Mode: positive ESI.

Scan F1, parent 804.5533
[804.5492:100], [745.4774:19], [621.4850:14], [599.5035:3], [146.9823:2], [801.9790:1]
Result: C44H80NNaO8P+; most likely C44H80NO8P as [M+Na]+. No structure assigned. Confidence 0.74. Retention 5.9 min.
Annotated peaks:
  m/z 804.5492 C44H80NNaO8P+ (precursor)
  m/z 745.4774 C41H71NaO8P+
  m/z 146.9823 C2H5NaO4P+

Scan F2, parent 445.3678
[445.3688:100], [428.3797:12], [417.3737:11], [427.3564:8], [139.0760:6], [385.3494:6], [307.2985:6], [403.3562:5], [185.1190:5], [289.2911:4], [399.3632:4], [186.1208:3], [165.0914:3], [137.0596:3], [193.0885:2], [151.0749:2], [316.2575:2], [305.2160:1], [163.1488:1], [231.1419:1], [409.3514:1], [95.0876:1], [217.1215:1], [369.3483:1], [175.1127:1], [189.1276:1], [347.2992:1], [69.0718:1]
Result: Composition C29H49O3+; not identified further. A better scan would help confirm this. Confidence 0.95. Retention 5.9 min.
Annotated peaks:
  m/z 445.3688 C29H49O3+ (precursor)
  m/z 427.3564 C29H47O2+
  m/z 417.3737 C28H49O2+
  m/z 403.3562 C27H47O2+
  m/z 399.3632 C28H47O+
  m/z 385.3494 C27H45O+
  m/z 307.2985 C21H39O+
  m/z 289.2911 C21H37+
  m/z 217.1215 C14H17O2+
  m/z 189.1276 C13H17O+
  m/z 175.1127 C12H15O+
  m/z 165.0914 C10H13O2+
  m/z 163.1488 C12H19+
  m/z 151.0749 C9H11O2+
  m/z 139.0760 C8H11O2+
  m/z 137.0596 C8H9O2+
Structure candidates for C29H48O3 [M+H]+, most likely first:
  0.09 CC(=O)Oc1cc(C)c2c(c1)CCC(C)(CCCC(C)CCCC(C)CCCC(C)C)O2
  0.04 CC(=CCC1=C(C)C(=O)C2(C)OC2(C)C1=O)CCCC(C)CCCC(C)CCCC(C)C
  0.87 not listed

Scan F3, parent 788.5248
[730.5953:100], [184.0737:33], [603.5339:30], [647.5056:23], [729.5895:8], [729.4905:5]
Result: Ion formula probably C45H75NO8P+. A better scan would help confirm this. Retention 5.9 min.

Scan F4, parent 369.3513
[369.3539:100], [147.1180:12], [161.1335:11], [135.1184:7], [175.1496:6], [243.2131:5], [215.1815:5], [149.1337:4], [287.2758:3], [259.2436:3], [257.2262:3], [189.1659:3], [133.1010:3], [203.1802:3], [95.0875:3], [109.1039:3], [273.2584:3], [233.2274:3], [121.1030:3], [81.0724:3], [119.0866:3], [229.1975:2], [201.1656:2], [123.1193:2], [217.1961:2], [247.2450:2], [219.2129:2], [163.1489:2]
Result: [M+H-2H2O]+ of C27H48O2; a weak lead is 5beta-cholestane-3alpha,7alpha-diol, CC(C)CCCC(C)C1CCC2C3C(O)CC4CC(O)CCC4(C)C3CCC12C or something close to it. A better scan would help confirm this. Confidence 0.51. Retention 6.0 min.
Annotated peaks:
  m/z 369.3539 C27H45+ (precursor)
  m/z 273.2584 C20H33+
  m/z 259.2436 C19H31+
  m/z 257.2262 C19H29+
  m/z 233.2274 C17H29+
  m/z 217.1961 C16H25+
  m/z 203.1802 C15H23+
  m/z 163.1489 C12H19+
  m/z 161.1335 C12H17+
  m/z 149.1337 C11H17+
  m/z 147.1180 C11H15+
  m/z 133.1010 C10H13+
  m/z 119.0866 C9H11+
Structure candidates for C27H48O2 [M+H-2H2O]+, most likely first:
  0.11 5-beta-cholestan-3-beta,6-beta-diol, CC(C)CCCC(C)C1CCC2C3CC(O)C4CC(O)CCC4(C)C3CCC12C
  0.05 CC(C)CCCC(C)C1CCC2C3CCC4CC(O)CC(O)C4(C)C3CCC12C
  0.05 5beta-cholestane-3alpha,7alpha-diol, CC(C)CCCC(C)C1CCC2C3C(O)CC4CC(O)CCC4(C)C3CCC12C
  0.04 5alpha-Hydroxycholesterol, CC(C)CCCC(C)C1CCC2C3CCC4(O)CC(O)CCC4(C)C3CCC12C
  0.75 not listed

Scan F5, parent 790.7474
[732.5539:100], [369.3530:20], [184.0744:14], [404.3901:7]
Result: Ion formula probably C54H96NO2+. Some main peaks are unassigned, so the spectrum may be mixed. Retention 6.0 min.

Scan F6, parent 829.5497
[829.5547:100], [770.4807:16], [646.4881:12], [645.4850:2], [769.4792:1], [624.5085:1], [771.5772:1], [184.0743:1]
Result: Ion formula probably C46H80NNaO8P+. What was isolated is the M+1 isotope of that ion. Retention 6.0 min.

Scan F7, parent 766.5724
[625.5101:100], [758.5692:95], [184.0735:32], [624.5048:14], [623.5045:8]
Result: Ion formula probably C44H81NO7P+. A better scan would help confirm this. Confidence 0.88. Retention 6.2 min.
Annotated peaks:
  m/z 184.0735 C5H15NO4P+

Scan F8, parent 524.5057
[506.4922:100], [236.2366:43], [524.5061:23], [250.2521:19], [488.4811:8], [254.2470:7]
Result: Likely the lipid Cer 33:1;O2 (C33H65NO3, [M+H]+). Confidence 0.80. Retention 6.5 min.
Annotated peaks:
  m/z 524.5061 C33H66NO3+ (precursor)
  m/z 506.4922 C33H64NO2+
  m/z 488.4811 C33H62NO+
  m/z 254.2470 C16H32NO+
  m/z 250.2521 C17H32N+
  m/z 236.2366 C16H30N+

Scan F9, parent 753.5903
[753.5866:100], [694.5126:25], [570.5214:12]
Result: Likely the lipid SM 36:1;O2 (C41H83N2O6P, [M+Na]+). Another ion of the same compound would help confirm this. Confidence 0.81. Retention 6.5 min.
Annotated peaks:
  m/z 753.5866 C41H83N2NaO6P+ (precursor)
  m/z 694.5126 C38H74NNaO6P+
  m/z 570.5214 C36H69NNaO2+

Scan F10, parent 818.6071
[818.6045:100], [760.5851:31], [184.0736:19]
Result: Ion formula probably C48H85NO7P+. A better scan would help confirm this. Retention 6.5 min.

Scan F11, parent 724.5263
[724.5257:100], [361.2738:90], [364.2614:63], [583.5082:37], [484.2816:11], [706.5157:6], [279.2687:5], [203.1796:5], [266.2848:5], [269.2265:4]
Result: Tentatively the lipid PE O-36:5 (C41H74NO7P, [M+H]+). Confidence 0.59. Retention 6.6 min.
Annotated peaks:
  m/z 724.5257 C41H75NO7P+ (precursor)
  m/z 706.5157 C41H73NO6P+
  m/z 583.5082 C39H67O3+
  m/z 484.2816 C25H43NO6P+
  m/z 364.2614 C18H39NO4P+
  m/z 361.2738 C23H37O3+
  m/z 279.2687 C19H35O+
  m/z 269.2265 C20H29+
  m/z 266.2848 C18H36N+
  m/z 203.1796 C15H23+

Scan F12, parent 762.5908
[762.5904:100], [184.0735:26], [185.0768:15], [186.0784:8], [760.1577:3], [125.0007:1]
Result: Likely the lipid PC 34:1 (C42H82NO8P, [M+H]+). What was isolated is the M+2 isotope of that ion. Confidence 0.78. Retention 6.6 min.

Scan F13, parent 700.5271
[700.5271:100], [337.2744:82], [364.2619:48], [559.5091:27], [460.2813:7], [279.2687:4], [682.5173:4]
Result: Tentatively the lipid PE O-34:3 (C39H74NO7P, [M+H]+). Confidence 0.58. Retention 6.7 min.
Annotated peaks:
  m/z 700.5271 C39H75NO7P+ (precursor)
  m/z 682.5173 C39H73NO6P+
  m/z 559.5091 C37H67O3+
  m/z 460.2813 C23H43NO6P+
  m/z 364.2619 C18H39NO4P+
  m/z 337.2744 C21H37O3+
  m/z 279.2687 C19H35O+

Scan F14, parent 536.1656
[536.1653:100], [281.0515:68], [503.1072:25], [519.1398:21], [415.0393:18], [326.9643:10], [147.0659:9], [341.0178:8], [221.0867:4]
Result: Reads as siloxane background ion. Confidence 0.95. Retention 6.8 min.

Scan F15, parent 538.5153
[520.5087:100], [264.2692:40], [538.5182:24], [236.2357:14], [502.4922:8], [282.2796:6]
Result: Tentatively the lipid Cer 34:1;O2 (C34H67NO3, [M+H]+). Confidence 0.61. Retention 6.8 min.
Annotated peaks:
  m/z 538.5182 C34H68NO3+ (precursor)
  m/z 520.5087 C34H66NO2+
  m/z 282.2796 C18H36NO+
  m/z 264.2692 C18H34N+

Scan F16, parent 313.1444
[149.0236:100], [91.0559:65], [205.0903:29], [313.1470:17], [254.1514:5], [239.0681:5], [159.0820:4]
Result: [M+H]+ of C19H20O4; probably Benzyl butyl phthalate, CCCCOC(=O)c1ccccc1C(=O)OCc1ccccc1 or a near isomer. A better scan would help confirm this. Confidence 0.70. Retention 6.9 min.
Annotated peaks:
  m/z 313.1470 C19H21O4+ (precursor)
  m/z 149.0236 C8H5O3+
Structure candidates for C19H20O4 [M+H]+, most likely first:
  0.70 Benzyl butyl phthalate, CCCCOC(=O)c1ccccc1C(=O)OCc1ccccc1
  0.30 not listed

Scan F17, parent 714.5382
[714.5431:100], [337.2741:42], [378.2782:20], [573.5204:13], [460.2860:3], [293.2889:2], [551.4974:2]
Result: Ion formula probably C40H77NO7P+. Retention 6.9 min.
Annotated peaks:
  m/z 714.5431 C40H77NO7P+ (precursor)
  m/z 337.2741 C21H37O3+

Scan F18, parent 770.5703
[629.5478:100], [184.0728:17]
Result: Composition C43H81NO8P+; not identified further. A better scan would help confirm this. Retention 7.2 min.

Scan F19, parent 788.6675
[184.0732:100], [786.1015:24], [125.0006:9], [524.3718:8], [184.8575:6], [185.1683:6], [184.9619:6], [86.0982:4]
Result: C44H91N3O6P+; most likely C44H87N2O6P as [M+NH4]+. No structure assigned. A better scan would help confirm this. Confidence 0.76. Retention 7.2 min.
Annotated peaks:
  m/z 184.0732 C5H15NO4P+
  m/z 125.0006 C2H6O4P+

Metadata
Sample origin: Homo sapiens
Treatment: peak exercise
Method: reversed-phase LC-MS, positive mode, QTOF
Clinical group: healthy control
Material: plasma
Study: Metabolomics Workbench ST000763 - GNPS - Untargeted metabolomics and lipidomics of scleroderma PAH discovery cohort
